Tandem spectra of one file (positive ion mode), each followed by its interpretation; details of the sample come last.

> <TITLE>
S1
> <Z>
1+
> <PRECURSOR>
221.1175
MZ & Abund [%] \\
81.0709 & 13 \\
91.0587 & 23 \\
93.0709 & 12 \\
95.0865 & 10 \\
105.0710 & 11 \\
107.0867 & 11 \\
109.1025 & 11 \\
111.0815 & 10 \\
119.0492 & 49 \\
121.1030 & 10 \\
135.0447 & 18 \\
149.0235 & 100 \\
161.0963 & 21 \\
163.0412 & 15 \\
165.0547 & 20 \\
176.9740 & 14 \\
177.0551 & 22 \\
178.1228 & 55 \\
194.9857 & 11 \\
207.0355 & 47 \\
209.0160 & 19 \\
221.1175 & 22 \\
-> Likely formula C13H16O3 ([M+H]+, ion C13H17O3+). RT = 1.4 min.
Fragment ions: 81.0709 C6H9+; 93.0709 C7H9+; 95.0865 C7H11+; 105.0710 C8H9+; 107.0867 C8H11+; 109.1025 C8H13+; 111.0815 C7H11O+; 119.0492 C8H7O+; 121.1030 C9H13+; 135.0447 C8H7O2+ loss of C5H10O; 149.0235 C8H5O3+ loss of C5H12; 161.0963 C11H13O+ loss of C2H4O2; 165.0547 C9H9O3+ loss of C4H8; 177.0551 C10H9O3+ loss of C3H8; 221.1175 precursor

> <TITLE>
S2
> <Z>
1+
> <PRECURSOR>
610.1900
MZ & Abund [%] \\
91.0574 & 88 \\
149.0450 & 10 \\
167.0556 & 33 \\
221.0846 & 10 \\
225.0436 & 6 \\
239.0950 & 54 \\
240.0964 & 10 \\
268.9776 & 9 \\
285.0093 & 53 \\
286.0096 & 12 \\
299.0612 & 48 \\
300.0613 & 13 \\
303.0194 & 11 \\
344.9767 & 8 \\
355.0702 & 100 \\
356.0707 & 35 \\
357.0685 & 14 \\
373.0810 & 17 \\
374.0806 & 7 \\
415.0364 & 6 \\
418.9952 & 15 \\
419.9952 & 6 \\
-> Likely siloxane background ion. RT = 1.4 min

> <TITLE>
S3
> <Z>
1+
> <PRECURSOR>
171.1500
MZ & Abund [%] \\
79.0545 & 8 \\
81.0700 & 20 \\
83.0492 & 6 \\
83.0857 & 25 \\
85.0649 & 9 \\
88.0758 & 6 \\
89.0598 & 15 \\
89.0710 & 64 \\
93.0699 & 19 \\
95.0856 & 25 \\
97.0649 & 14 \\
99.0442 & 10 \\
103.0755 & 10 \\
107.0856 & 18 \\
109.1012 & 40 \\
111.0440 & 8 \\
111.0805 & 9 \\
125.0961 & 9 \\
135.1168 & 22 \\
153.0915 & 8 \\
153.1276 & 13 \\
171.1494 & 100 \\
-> Small ions: 89.0710 C3H9N2O+, 88.0758 C4H10NO+, 83.0857 C6H11+. No formula scored well. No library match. RT = 1.4 min

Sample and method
Mass spectrometer: Q Exactive
Run type: blank
Dataset: hair follicles propimycin detection
MassIVE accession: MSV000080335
